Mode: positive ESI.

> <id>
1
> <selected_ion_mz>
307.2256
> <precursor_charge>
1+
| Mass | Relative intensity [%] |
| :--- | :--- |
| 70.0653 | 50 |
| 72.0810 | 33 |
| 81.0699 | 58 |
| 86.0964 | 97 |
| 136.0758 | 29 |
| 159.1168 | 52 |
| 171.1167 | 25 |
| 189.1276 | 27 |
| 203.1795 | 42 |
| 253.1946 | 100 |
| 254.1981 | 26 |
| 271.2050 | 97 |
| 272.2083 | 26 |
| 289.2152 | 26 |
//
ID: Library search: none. Formula: undetermined. Losses from the precursor: H2O to 289.2152, 2 H2O to 271.2050, 3 H2O to 253.1946. Small ions: 159.1168 C12H15+, 86.0964 C5H12N+, 81.0699 C6H9+, 72.0810 C4H10N+, 70.0653 C4H8N+. Elutes at 2.5 min.

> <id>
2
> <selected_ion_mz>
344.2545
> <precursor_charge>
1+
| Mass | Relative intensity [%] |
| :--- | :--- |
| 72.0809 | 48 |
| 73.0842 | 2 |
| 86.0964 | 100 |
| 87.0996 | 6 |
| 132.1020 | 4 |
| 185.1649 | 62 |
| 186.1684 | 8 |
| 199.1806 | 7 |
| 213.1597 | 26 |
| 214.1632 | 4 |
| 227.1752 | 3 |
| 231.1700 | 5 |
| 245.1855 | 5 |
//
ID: Tentatively Val-Leu-Ile, CCC(C)C(NC(=O)C(CC(C)C)NC(=O)C(N)C(C)C)C(=O)O or a related isomer (C17H33N3O4, [M+H]+). Likely class: Polypeptides. Estimated probability 0.52. Elutes at 2.5 min.
Fragment ions: 72.0809 = C4H10N+ | 86.0964 = C5H12N+ | 185.1649 = C10H21N2O+ (C7H13NO3 lost) | 199.1806 = C11H23N2O+ (C6H11NO3 lost) | 213.1597 = C11H21N2O2+ (C6H13NO2 lost) | 231.1700 = C11H23N2O3+ (C6H11NO lost) | 245.1855 = C12H25N2O3+ (C5H9NO lost)
Chance of each structure for C17H33N3O4 [M+H]+: Val-Ile-Ile, CCC(C)C(NC(=O)C(NC(=O)C(N)C(C)C)C(C)CC)C(=O)O (6%) | Val-Ile-Leu, CCC(C)C(NC(=O)C(N)C(C)C)C(=O)NC(CC(C)C)C(=O)O (4%) | Val-Leu-Ile, CCC(C)C(NC(=O)C(CC(C)C)NC(=O)C(N)C(C)C)C(=O)O (3%) | other (87%)

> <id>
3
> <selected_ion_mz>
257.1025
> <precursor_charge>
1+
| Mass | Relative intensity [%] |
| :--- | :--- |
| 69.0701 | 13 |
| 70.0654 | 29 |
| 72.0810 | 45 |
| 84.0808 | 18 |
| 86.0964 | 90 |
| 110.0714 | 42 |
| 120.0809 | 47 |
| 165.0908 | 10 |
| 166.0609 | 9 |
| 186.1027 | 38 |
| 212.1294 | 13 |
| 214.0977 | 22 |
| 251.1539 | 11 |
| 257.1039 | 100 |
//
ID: Ion formula probably C13H13N4O2+. Estimated probability 0.87. Elutes at 2.5 min.
Fragment ions: 69.0701 = C5H9+ (C8H4N4O2 lost) | 70.0654 = C4H8N+ (C9H5N3O2 lost) | 110.0714 = C5H8N3+ (C8H5NO2 lost) | 120.0809 = C8H10N+ (C5H3N3O2 lost) | 166.0609 = C7H8N3O2+ (C6H5N lost) | 186.1027 = C11H12N3+ (C2HNO2 lost) | 214.0977 = C12H12N3O+ (HNCO lost) | 257.1039 = C13H13N4O2+ precursor

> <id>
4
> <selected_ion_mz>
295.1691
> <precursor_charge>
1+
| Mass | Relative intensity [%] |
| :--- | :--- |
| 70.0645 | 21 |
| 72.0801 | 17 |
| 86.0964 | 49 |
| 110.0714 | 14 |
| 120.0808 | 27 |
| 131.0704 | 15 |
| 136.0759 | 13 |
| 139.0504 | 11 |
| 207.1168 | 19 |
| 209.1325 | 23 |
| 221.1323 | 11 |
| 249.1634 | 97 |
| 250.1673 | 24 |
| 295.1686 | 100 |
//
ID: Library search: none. Formula: undetermined. Losses from the precursor: CH2O2 to 249.1634. Small ions: 120.0808 C8H10N+, 86.0964 C5H12N+, 72.0801 C4H10N+, 70.0645 C4H8N+. Elutes at 2.5 min.

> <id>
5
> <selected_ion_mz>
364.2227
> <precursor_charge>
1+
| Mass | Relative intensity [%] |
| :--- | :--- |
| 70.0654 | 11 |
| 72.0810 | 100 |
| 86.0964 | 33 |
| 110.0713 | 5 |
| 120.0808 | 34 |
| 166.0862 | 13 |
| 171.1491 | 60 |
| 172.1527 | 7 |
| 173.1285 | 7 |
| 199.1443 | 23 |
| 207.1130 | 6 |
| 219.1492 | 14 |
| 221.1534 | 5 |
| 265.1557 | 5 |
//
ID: Tentatively Val-Phe-Val, CC(C)C(N)C(=O)NC(Cc1ccccc1)C(=O)NC(C(=O)O)C(C)C or a related isomer (C19H29N3O4, [M+H]+). A better scan would help confirm this. Estimated probability 0.51. Elutes at 2.5 min.
Fragment ions: 70.0654 = C4H8N+ | 72.0810 = C4H10N+ | 86.0964 = C5H12N+ | 110.0713 = C5H8N3+ | 120.0808 = C8H10N+ | 166.0862 = C9H12NO2+ (C10H18N2O2 lost) | 171.1491 = C9H19N2O+ (C10H11NO3 lost) | 173.1285 = C8H17N2O2+ (C11H13NO2 lost) | 199.1443 = C10H19N2O2+ (C9H11NO2 lost) | 207.1130 = C11H15N2O2+ (C8H15NO2 lost) | 219.1492 = C13H19N2O+ (C6H11NO3 lost) | 221.1534 = C14H21O2+ (C5H9N3O2 lost) | 265.1557 = C14H21N2O3+ (C5H9NO lost)
Chance of each structure for C19H29N3O4 [M+H]+: Phe-Val-Val, CC(C)C(NC(=O)C(NC(=O)C(N)Cc1ccccc1)C(C)C)C(=O)O (6%) | Val-Phe-Val, CC(C)C(N)C(=O)NC(Cc1ccccc1)C(=O)NC(C(=O)O)C(C)C (4%) | other (90%)

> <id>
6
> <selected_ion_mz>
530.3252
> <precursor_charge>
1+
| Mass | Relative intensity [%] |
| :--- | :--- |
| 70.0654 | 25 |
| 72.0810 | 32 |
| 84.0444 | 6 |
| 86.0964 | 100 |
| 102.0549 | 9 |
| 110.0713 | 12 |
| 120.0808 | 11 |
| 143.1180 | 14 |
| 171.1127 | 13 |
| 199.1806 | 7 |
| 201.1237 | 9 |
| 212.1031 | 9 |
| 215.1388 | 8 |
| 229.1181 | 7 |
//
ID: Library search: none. Formula: undetermined. Small ions: 120.0808 C8H10N+, 102.0549 C4H8NO2+, 86.0964 C5H12N+, 84.0444 C4H6NO+, 72.0810 C4H10N+, 70.0654 C4H8N+. Elutes at 2.5 min.

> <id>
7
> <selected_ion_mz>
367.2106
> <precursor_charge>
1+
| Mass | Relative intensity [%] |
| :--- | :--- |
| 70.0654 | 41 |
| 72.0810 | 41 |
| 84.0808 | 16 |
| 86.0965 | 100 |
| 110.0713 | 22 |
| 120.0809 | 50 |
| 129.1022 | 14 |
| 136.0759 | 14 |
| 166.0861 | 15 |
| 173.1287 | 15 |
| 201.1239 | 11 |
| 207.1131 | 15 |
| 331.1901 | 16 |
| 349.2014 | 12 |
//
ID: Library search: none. Formula: undetermined. Losses from the precursor: H2O to 349.2014, 2 H2O to 331.1901. Small ions: 120.0809 C8H10N+, 86.0965 C5H12N+, 84.0808 C5H10N+, 72.0810 C4H10N+, 70.0654 C4H8N+. Elutes at 2.4 min.

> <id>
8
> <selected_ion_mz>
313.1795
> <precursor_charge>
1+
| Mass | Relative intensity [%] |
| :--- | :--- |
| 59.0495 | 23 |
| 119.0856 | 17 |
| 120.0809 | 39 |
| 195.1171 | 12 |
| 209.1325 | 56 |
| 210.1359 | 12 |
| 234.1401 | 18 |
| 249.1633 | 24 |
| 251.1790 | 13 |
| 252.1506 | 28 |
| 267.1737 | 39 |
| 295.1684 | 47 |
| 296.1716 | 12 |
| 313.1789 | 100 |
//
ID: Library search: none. Formula: undetermined. Losses from the precursor: H2O to 295.1684, CH2O2 to 267.1737, CH2O2 + H2O to 249.1633. Small ions: 120.0809 C8H10N+, 119.0856 C9H11+, 59.0495 C3H7O+. Elutes at 2.5 min.

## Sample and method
Sample origin: Mus musculus
Instrument: Q-Exactive
Preparation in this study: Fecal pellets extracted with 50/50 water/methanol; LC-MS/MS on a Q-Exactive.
Dose: 6 weeks
Time: collection 12
Genotype: LDLR knockout
Extract: 50/50 water/methanol
Material: feces
Latitude and longitude as deposited: 32.84 N, 117.26 W
Setting: In chamber
Cage: 6
Medium: high-fat diet
Treatment: intermittent hypoxia (IHH)
Dataset: Mouse Fecal Metabolites
